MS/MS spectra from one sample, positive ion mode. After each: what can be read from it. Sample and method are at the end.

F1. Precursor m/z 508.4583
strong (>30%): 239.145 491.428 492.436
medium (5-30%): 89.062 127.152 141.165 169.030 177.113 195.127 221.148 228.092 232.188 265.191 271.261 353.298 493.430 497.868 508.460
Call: Composition C28H62NO6+; not identified further. This scan alone may not settle the call. Retention 8.4 min.

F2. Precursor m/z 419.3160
strong (>30%): 85.100 [C6H13+] 127.148 [C9H19+] 149.023 [C8H5O3+] 167.036 275.164 [C17H23O3+ (C9H20O lost)] 293.177
medium (5-30%): 87.085 128.149 150.026 159.106 168.036 205.041 223.091 285.160 293.118 294.176 417.251 419.316 [precursor]
Call: Ion C26H43O4+, likely [M+H]+ of C26H42O4; structure open. This scan alone may not settle the call. Estimated probability 0.92. Retention 8.5 min.
Structure candidates for C26H42O4 [M+H]+, most likely first: Diisononyl phthalate, CC(C)CCCCCCOC(=O)c1ccccc1C(=O)OCCCCCCC(C)C: 0.30; bis(4,6-dimethylheptan-2-yl) benzene-1,2-dicarboxylate, CC(C)CC(C)CC(C)OC(=O)c1ccccc1C(=O)OC(C)CC(C)CC(C)C: 0.10; Di(2,6-dimethyl-4-heptyl) phthalate, CC(C)CC(CC(C)C)OC(=O)c1ccccc1C(=O)OC(CC(C)C)CC(C)C: 0.10; Di(2-nonyl) phthalate, CCCCCCCC(C)OC(=O)c1ccccc1C(=O)OC(C)CCCCCCC: 0.05; Bis(3,5,5-trimethylhexyl) phthalate, CC(CCOC(=O)c1ccccc1C(=O)OCCC(C)CC(C)(C)C)CC(C)(C)C: 0.04; other: 0.41

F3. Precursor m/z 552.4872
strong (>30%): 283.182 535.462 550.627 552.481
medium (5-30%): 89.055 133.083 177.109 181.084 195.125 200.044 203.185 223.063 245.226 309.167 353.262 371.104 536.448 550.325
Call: Ion formula probably C30H66NO7+. This scan alone may not settle the call. Retention 8.4 min.

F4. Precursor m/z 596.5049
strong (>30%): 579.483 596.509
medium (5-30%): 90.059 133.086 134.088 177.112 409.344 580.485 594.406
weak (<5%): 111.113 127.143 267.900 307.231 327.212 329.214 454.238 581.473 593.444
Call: Ion formula probably C32H70NO8+. This scan alone may not settle the call. Retention 8.3 min.

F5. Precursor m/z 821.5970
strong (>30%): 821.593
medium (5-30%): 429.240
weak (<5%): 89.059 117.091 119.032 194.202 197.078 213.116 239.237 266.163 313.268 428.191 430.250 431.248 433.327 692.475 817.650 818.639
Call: Fragments with one fitting formula: 117.091 C6H13O2+, 89.059 C4H9O2+. Retention 8.2 min.

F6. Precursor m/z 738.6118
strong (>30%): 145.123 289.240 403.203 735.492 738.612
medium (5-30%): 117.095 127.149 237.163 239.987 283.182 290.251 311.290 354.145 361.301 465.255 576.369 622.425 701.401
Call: Fragments with one fitting formula: 145.123 C8H17O2+, 127.149 C9H19+. Retention 8.1 min.

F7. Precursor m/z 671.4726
strong (>30%): 227.127 [C12H19O4+] 397.224 [C21H33O7+] 415.236 483.356 [C24H51O9+ (C13H16O lost)] 653.455
medium (5-30%): 153.128 [C10H17O+] 167.112 173.011 189.109 228.135 302.150 [C18H22O4+•] 307.105 311.293 [C20H39O2+] 331.151 416.238 484.368 501.290 654.465 [C37H66O9+•]
Call: Ion formula probably C37H67O10+. Retention 8.1 min.

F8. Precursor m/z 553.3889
strong (>30%): 313.181 [C20H25O3+] 553.390 [precursor]
medium (5-30%): 163.074 [C8H12NaO2+] 192.080 195.103 [C11H15O3+] 262.241 263.202 [C17H27O2+] 263.254 269.139 [C14H21O5+] 314.187 550.624 551.352
weak (<5%): 315.167 411.370 485.390 511.273 535.485 551.298
Call: Tentatively vitamin e succinate, Cc1c(C)c2c(c(C)c1OC(=O)CCC(=O)O)CCC(C)(CCCC(C)CCCC(C)CCCC(C)C)O2 or a related isomer (C33H54O5, [M+Na]+). This scan alone may not settle the call. Estimated probability 0.54. Retention 8.9 min.
Structure candidates for C33H54O5 [M+Na]+, most likely first: vitamin e succinate, Cc1c(C)c2c(c(C)c1OC(=O)CCC(=O)O)CCC(C)(CCCC(C)CCCC(C)CCCC(C)C)O2: 0.54; other: 0.46

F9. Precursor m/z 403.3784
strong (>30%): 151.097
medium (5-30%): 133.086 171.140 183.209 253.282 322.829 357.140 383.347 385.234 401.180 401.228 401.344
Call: Ion C24H51O4+, likely [M+H]+ of C24H50O4; structure open. Retention 8.4 min.

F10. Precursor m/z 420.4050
strong (>30%): 403.381 [C24H51O4+ (NH3 lost)]
medium (5-30%): 89.059 123.077 133.092 149.024 151.097 [C6H15O4+] 152.102 220.214 293.179 341.953 404.383
weak (<5%): 253.289 333.235 341.338 377.226 378.116 405.378 418.378
Call: Ion formula probably C24H54NO4+. This scan alone may not settle the call. Estimated probability 0.80. Retention 8.4 min.
Structure candidates for C24H50O4 [M+NH4]+, most likely first: 2-[2-(2-octadecoxyethoxy)ethoxy]ethanol, CCCCCCCCCCCCCCCCCCOCCOCCOCCO: 0.27; other: 0.73

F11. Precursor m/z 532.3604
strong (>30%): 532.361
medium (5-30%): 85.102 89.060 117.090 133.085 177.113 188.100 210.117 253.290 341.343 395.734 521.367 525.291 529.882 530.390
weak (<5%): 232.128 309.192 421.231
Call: Fragments with one fitting formula: 89.060 C4H9O2+, 85.102 C6H13+. Possible markers: 89.060 (polyethylene glycol unit). Retention 8.1 min.

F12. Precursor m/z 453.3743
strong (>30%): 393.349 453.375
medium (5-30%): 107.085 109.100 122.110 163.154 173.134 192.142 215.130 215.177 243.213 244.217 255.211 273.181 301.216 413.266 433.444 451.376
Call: Ion formula probably C31H49O2+. Retention 8.8 min.

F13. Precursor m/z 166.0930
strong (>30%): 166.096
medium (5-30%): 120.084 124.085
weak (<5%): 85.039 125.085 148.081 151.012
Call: Neutral losses: H2O to 148.081. Fragments with one fitting formula: 85.039 C3H5N2O+. Retention 8.5 min.

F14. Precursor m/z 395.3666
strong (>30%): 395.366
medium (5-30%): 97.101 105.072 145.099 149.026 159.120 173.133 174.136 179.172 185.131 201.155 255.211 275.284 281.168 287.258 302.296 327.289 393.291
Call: Composition C29H47+; not identified further. This scan alone may not settle the call. Retention 8.3 min.

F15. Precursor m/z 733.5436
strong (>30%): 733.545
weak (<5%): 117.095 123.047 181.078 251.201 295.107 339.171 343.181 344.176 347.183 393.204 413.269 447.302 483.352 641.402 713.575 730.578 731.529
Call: Ion formula probably C38H78NaO11+. Another ion of the same compound would help confirm this. Retention 8.3 min.

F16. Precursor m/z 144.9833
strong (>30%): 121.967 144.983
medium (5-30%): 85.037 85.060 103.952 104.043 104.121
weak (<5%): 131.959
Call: Ion formula probably C5H2N2NaS+. This scan alone may not settle the call. Much of the strong signal is not assigned to this ion. Retention 9.1 min.

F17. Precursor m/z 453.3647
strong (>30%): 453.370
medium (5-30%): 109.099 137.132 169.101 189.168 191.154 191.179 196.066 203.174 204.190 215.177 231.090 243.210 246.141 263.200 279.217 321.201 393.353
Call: Fragments with one fitting formula: 169.101 C13H13+, 137.132 C10H17+. Retention 8.8 min.

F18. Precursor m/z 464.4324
strong (>30%): 447.406 [C26H55O5+ (NH3 lost)]
medium (5-30%): 89.056 133.088 163.070 195.121 266.138 321.256 362.344 [C24H44NO+ (C2H14O4 lost)] 370.798 391.183 403.365 403.395 405.170 448.411
weak (<5%): 426.818 447.245 447.490 462.352
Call: Ion C26H58NO5+, likely [M+NH4]+ of C26H54O5; structure open. This scan alone may not settle the call. Estimated probability 0.71. Retention 8.4 min.
Structure candidates for C26H54O5 [M+NH4]+, most likely first: 2-[2-[2-(2-octadecoxyethoxy)ethoxy]ethoxy]ethanol, CCCCCCCCCCCCCCCCCCOCCOCCOCCOCCO: 0.31; other: 0.69

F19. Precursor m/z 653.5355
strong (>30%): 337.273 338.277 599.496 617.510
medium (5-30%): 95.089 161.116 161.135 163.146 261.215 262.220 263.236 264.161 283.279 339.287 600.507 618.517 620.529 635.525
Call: Ion formula probably C39H73O7+. Retention 8.2 min.

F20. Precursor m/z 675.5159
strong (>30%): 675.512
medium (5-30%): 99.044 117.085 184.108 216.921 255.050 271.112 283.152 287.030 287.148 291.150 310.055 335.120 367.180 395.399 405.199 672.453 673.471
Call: Composition C39H72NaO7+; not identified further. Another ion of the same compound would help confirm this. Retention 8.2 min.

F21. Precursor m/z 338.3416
strong (>30%): 338.341 [precursor]
medium (5-30%): 97.101 [C7H13+] 114.090 [C6H12NO+] 303.305 [C22H39+ (H2O + NH3 lost)] 321.313 [C22H41O+ (NH3 lost)] 322.323
weak (<5%): 97.065 [C6H9O+] 100.072 107.084 [C8H11+] 109.098 113.094 128.107 [C7H14NO+] 139.112 [C9H15O+ (C13H29N lost)] 142.125 149.135 167.143 [C11H19O+ (C11H25N lost)] 170.155 [C10H20NO+ (C12H24 lost)] 212.197
Call: Tentatively the lipid FA 22:1 amide (C22H43NO, [M+H]+). Estimated probability 0.60. Retention 8.3 min.

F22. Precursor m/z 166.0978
strong (>30%): 166.098 [precursor]
medium (5-30%): 124.087 [C6H10N3+ (C2H2O lost)]
weak (<5%): 98.074 120.082 123.115
Call: Ion formula probably C8H12N3O+. This scan alone may not settle the call. Estimated probability 0.81. Retention 8.7 min.

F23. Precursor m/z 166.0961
strong (>30%): 166.098 [precursor]
medium (5-30%): 124.087 [C6H10N3+ (C2H2O lost)]
weak (<5%): 82.026 84.046 126.080 163.981
Call: Ion formula probably C8H12N3O+. This scan alone may not settle the call. Estimated probability 0.68. Retention 8.6 min.

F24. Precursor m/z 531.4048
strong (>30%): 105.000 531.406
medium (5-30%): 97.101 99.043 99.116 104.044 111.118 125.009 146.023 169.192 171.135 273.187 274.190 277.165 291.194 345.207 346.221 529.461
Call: Tentatively CCCCCCCCCCCCOC(=O)CCSCCC(=O)OCCCCCCC(O)CCCCC or a related isomer (C30H58O5S, [M+H]+). Retention 8.9 min.

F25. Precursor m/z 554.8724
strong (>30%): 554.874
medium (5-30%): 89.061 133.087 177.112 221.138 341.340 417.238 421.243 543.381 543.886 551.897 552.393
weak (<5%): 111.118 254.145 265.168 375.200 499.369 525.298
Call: Fragments with one fitting formula: 111.118 C8H15+, 89.061 C4H9O2+. Possible markers: 89.061 (polyethylene glycol unit). Retention 8.1 min.

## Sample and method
Organism: Homo sapiens
Mass spectrometer: maXis
Preparation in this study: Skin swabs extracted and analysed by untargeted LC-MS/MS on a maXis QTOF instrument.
Sample metadata: clinical group: healthy; material: skin swab
Title: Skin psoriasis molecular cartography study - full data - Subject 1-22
Tags: Skin, Psoriasis
